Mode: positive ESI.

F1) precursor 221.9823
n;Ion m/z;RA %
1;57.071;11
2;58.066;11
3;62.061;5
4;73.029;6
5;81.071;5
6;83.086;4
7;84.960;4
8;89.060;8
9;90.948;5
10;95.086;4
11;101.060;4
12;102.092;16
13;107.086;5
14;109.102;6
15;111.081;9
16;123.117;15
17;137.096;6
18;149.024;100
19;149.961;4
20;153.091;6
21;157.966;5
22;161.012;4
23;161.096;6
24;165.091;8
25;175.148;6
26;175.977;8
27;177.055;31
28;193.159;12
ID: Fragments with one fitting formula: 73.029 C3H5O2+. Formula: undetermined. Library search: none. Eluted at 6.5 min.

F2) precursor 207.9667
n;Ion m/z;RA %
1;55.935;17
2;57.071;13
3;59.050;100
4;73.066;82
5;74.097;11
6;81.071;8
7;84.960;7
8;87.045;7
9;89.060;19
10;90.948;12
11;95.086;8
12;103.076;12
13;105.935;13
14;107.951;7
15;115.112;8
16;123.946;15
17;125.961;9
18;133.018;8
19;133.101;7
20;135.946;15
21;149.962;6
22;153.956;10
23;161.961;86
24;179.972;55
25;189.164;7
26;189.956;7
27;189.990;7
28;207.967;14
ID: Likely inorganic or metal-containing ion. Estimated probability 0.80. Eluted at 6.6 min.

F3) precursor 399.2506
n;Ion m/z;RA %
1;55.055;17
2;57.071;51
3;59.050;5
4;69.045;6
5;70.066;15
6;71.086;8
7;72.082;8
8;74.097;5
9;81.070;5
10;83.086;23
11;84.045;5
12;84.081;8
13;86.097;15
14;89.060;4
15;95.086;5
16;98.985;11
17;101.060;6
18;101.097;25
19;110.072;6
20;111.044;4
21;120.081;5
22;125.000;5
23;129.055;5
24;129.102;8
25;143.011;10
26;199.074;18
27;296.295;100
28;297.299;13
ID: Fragments with one fitting formula: 110.072 C5H8N3+, 101.097 C6H13O+, 101.060 C5H9O2+, 95.086 C7H11+, 86.097 C5H12N+, 84.081 C5H10N+, 83.086 C6H11+, 81.070 C6H9+, 72.082 C4H10N+, 71.086 C5H11+, 70.066 C4H8N+, 69.045 C3H5N2+, 57.071 C4H9+, 55.055 C4H7+. Formula: undetermined. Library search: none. Eluted at 6.5 min.

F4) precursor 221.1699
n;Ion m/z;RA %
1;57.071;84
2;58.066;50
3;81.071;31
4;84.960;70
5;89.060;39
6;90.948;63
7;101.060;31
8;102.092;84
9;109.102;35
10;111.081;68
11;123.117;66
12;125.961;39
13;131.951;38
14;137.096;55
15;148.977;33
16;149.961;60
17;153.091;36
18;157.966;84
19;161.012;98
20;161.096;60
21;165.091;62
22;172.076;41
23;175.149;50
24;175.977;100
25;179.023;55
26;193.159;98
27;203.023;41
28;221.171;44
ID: Fragments with one fitting formula: 102.092 C5H12NO+, 58.066 C3H8N+, 57.071 C4H9+. Formula: undetermined. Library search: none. Eluted at 6.5 min.

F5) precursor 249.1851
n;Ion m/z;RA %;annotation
1;57.071;7;C4H9+
2;69.071;5;C5H9+
3;71.086;5;C5H11+
4;79.055;6;C6H7+
5;81.071;9;C6H9+
6;83.086;5;C6H11+
7;85.066;7;C5H9O+
8;95.086;11;C7H11+
9;109.102;5;C8H13+
10;123.117;5;C9H15+
11;133.101;5;C10H13+
12;135.118;7;C10H15+
13;149.133;8;C11H17+
14;150.068;30;C9H10O2+•
15;160.003;5;
16;160.125;11;C12H16+•
17;161.096;100;C11H13O+
18;162.100;7;
19;169.088;8;
20;170.097;18;
21;171.092;19;
22;175.149;5;C13H19+
23;176.120;5;
24;185.108;13;
25;186.092;22;
26;191.022;5;
27;203.023;17;
28;231.211;12;
ID: Likely formula C16H24O2 ([M+H]+, ion C16H25O2+). Estimated probability 0.83. Eluted at 6.5 min.

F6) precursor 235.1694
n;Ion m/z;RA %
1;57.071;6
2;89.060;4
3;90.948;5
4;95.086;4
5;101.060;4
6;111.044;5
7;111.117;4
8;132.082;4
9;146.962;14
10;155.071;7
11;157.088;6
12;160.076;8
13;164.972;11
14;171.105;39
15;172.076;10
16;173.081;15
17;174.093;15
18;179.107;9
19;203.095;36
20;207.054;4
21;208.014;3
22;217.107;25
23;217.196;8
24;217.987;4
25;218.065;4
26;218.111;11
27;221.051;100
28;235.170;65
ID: Fragments with one fitting formula: 111.044 C6H7O2+, 57.071 C4H9+. Formula: undetermined. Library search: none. Eluted at 6.5 min.

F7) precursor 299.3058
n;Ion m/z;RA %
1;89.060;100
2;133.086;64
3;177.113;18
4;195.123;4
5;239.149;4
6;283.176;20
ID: Ion formula probably C18H39N2O+. Another ion of the same compound would help confirm this. Much of the strong signal is not assigned to this ion. Eluted at 6.5 min.

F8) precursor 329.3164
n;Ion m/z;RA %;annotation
1;89.060;4;
2;98.985;19;
3;268.264;100;C17H34NO+
4;269.267;14;
ID: [M+H]+ of C19H40N2O2; a weak lead is N,N-dimethyl-3-(tetradecanoylamino)propan-1-amine oxide, CCCCCCCCCCCCCC(=O)NCCC[N+](C)(C)[O-] or something close to it. Estimated probability 0.56. Eluted at 6.5 min.
Possible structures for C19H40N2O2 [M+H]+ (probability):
N,N-dimethyl-3-(tetradecanoylamino)propan-1-amine oxide, CCCCCCCCCCCCCC(=O)NCCC[N+](C)(C)[O-] (0.56)
something else (0.44)

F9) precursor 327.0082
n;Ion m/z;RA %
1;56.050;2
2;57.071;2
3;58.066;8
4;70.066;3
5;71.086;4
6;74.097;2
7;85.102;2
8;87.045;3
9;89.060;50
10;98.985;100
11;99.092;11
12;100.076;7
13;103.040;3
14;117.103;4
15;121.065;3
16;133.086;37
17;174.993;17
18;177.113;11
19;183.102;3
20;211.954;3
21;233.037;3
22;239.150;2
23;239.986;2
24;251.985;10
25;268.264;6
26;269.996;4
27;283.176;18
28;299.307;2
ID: Likely formula C9H18Cl3O4P ([M+H]+, ion C9H19Cl3O4P+). Eluted at 6.5 min.

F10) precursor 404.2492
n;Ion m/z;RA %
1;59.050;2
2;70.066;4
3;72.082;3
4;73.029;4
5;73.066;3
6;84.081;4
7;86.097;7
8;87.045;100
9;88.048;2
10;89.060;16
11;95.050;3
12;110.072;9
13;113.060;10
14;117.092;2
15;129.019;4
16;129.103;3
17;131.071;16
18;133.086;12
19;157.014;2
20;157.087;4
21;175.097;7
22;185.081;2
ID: Fragments with one fitting formula: 131.071 C6H11O3+, 113.060 C6H9O2+, 110.072 C5H8N3+, 89.060 C4H9O2+, 87.045 C4H7O2+, 86.097 C5H12N+. Formula: undetermined. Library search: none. Eluted at 6.6 min.

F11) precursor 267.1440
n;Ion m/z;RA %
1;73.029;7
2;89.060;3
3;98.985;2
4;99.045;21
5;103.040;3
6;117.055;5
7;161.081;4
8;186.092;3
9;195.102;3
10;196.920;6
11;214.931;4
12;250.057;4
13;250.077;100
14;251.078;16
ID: Composition C11H23O7+; not identified further. This scan alone may not settle the call. Much of the strong signal is not assigned to this ion. Eluted at 6.5 min.

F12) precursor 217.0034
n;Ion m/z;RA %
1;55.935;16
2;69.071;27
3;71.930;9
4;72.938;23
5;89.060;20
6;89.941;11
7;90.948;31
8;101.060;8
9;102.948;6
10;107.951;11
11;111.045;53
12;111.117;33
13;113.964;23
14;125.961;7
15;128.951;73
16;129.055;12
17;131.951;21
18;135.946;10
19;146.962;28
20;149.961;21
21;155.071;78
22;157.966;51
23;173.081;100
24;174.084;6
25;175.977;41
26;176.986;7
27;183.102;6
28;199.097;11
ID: Likely inorganic or metal-containing ion. Estimated probability 0.80. Eluted at 6.5 min.

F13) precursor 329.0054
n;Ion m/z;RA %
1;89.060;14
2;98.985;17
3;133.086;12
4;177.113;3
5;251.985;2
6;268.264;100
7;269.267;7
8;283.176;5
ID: Ion formula probably C9H19Cl3O4P+. The selected precursor is its M+2 isotope peak. Eluted at 6.5 min.

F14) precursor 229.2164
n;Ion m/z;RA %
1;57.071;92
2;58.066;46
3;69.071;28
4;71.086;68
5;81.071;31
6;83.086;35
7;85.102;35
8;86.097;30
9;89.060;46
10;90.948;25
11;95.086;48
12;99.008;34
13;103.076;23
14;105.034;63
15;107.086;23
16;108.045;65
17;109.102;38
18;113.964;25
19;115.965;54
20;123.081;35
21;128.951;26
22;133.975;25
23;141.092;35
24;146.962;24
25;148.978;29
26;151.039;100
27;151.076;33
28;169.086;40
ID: Fragments with one fitting formula: 103.076 C5H11O2+, 89.060 C4H9O2+, 85.102 C6H13+, 83.086 C6H11+, 71.086 C5H11+, 69.071 C5H9+, 57.071 C4H9+. Formula: undetermined. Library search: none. Eluted at 6.5 min.

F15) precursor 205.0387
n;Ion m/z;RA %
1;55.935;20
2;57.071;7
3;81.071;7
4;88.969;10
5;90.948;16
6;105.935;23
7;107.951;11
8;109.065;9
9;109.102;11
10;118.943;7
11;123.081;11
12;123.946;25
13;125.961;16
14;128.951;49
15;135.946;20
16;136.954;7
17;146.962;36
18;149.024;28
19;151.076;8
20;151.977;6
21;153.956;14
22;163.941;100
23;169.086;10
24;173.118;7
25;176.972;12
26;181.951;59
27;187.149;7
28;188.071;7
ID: Likely inorganic or metal-containing ion. Estimated probability 0.80. Eluted at 6.5 min.

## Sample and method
Source given for the study: environmental samples
This injection: method: amino acid targeted analysis; material: fracking fluid
Data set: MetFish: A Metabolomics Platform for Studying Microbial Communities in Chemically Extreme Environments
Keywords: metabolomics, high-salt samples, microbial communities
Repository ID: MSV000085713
